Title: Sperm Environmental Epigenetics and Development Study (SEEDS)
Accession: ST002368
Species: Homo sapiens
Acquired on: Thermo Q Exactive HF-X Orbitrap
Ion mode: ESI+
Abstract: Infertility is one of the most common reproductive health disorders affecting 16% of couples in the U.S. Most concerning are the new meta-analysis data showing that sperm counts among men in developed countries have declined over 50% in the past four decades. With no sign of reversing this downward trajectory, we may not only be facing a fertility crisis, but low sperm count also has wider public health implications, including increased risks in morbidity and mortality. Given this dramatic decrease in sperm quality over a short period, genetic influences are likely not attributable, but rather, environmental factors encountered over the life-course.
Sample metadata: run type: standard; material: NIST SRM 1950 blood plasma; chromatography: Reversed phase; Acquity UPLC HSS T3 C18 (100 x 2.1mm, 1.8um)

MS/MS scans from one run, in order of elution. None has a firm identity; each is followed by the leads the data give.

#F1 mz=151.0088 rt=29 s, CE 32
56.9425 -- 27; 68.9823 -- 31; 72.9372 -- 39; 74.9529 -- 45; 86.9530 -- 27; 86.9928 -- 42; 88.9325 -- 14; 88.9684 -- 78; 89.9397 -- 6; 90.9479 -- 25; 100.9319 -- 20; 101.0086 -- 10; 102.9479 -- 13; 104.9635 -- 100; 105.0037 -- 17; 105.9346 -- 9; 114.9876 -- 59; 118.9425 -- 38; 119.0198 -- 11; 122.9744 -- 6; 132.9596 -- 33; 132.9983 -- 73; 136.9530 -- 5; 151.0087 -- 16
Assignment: Reads as inorganic or metal-containing ion. The spectrum may be mixed.

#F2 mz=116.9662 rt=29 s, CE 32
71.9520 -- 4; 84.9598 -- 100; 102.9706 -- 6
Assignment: Reads as inorganic or metal-containing ion. The spectrum may be mixed.

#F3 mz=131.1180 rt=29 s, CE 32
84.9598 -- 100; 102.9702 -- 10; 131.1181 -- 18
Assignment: Reads as inorganic or metal-containing ion. The spectrum may be mixed.

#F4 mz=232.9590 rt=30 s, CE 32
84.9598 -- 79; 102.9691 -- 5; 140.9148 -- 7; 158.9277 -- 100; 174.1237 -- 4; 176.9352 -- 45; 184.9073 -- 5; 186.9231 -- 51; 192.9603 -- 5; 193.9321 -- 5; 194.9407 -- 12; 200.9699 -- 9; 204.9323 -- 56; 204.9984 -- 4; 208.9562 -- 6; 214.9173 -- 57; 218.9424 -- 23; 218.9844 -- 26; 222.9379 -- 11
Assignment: Reads as inorganic or metal-containing ion. The spectrum may be mixed.

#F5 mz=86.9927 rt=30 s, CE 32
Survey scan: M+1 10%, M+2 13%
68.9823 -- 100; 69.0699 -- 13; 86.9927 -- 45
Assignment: Reads as inorganic or metal-containing ion.

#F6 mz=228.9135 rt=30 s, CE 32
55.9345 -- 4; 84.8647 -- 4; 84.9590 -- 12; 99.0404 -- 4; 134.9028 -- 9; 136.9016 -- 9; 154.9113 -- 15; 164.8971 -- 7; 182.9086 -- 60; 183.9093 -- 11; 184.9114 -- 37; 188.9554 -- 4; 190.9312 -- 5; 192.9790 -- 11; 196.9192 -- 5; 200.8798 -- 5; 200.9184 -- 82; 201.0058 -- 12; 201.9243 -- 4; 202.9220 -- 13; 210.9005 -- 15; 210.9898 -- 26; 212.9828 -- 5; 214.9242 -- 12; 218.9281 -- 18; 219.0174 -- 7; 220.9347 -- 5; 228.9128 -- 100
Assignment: Reads as inorganic or metal-containing ion. The spectrum may be mixed.

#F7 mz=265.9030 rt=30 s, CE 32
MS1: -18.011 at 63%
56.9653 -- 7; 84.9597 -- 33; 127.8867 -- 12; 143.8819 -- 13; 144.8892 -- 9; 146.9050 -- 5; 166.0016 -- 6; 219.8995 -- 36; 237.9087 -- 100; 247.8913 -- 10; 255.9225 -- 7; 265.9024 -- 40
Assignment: Reads as inorganic or metal-containing ion.

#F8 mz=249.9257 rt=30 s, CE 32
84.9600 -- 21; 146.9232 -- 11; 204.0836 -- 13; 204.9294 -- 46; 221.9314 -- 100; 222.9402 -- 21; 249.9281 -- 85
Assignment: Reads as inorganic or metal-containing ion.

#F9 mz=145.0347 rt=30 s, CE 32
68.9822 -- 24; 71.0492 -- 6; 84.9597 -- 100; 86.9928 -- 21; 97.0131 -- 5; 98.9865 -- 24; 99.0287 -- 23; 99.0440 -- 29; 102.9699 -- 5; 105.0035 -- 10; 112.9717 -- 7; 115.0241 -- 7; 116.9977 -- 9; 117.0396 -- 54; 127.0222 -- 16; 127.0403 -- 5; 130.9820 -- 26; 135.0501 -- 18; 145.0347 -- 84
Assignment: Precursor loses CO to 117.0396. No confident formula. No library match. The spectrum may be mixed.

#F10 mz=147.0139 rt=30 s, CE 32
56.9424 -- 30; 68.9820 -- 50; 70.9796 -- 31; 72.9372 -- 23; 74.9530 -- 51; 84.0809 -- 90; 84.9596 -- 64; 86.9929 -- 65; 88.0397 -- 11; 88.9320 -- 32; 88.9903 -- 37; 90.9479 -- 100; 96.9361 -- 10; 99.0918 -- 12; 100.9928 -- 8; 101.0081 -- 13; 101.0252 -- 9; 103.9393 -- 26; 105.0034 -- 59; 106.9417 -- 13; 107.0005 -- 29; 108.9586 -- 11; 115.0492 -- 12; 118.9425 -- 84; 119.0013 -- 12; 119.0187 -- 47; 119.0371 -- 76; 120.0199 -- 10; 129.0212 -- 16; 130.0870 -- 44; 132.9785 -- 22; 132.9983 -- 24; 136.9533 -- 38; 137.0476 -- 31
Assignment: Precursor loses CO to 119.0187, C2H2O to 105.0034, C2H4O2 to 86.9929. No confident formula. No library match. The spectrum may be mixed.

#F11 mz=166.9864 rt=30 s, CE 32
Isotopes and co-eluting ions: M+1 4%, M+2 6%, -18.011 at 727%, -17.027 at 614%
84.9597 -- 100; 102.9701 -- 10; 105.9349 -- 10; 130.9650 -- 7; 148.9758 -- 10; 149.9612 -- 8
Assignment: Reads as inorganic or metal-containing ion.

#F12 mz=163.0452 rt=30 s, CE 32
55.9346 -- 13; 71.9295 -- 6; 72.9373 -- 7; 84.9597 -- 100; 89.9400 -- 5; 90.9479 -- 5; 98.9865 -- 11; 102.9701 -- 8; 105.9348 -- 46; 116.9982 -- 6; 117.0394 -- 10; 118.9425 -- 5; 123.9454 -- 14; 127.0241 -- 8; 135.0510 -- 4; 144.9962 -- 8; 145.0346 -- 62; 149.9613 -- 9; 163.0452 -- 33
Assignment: Probably not a sample metabolite as such: magnesium adduct ion, MgC4H11O5+. The spectrum may be mixed.

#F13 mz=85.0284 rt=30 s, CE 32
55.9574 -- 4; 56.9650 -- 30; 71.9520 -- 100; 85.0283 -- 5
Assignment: The ion is C4H5O2+. Another ion of the same compound would help confirm this. The spectrum may be mixed.

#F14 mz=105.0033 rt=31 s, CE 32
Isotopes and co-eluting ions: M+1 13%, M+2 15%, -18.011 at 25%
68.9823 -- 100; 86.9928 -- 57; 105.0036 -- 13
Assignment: Probably not a sample metabolite as such: magnesium adduct ion, MgCH5O4+.

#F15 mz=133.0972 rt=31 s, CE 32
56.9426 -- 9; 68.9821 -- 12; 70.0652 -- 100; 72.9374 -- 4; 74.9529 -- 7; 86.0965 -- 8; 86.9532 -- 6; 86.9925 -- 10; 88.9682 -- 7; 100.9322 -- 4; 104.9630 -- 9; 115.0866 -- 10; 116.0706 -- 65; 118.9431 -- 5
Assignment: [M+H]+ of C5H12N2O2, probably Ornithine, NCCCC(N)C(=O)O. Likely class: Carboxylic acids and derivatives. A better scan would help confirm this. The spectrum may be mixed.
Peak formulas, by exact mass: 116.0706 C5H10NO2+ loss of NH3 | 115.0866 C5H11N2O+ loss of H2O | 70.0652 C4H8N+ loss of CH5NO2
Possible structures for C5H12N2O2 [M+H]+ (probability): 0.78 Ornithine, NCCCC(N)C(=O)O | 0.22 none of these

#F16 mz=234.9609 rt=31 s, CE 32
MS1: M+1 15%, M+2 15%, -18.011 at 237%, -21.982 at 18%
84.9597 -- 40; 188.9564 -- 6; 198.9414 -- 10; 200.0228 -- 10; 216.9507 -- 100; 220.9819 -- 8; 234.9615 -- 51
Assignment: Reads as inorganic or metal-containing ion.
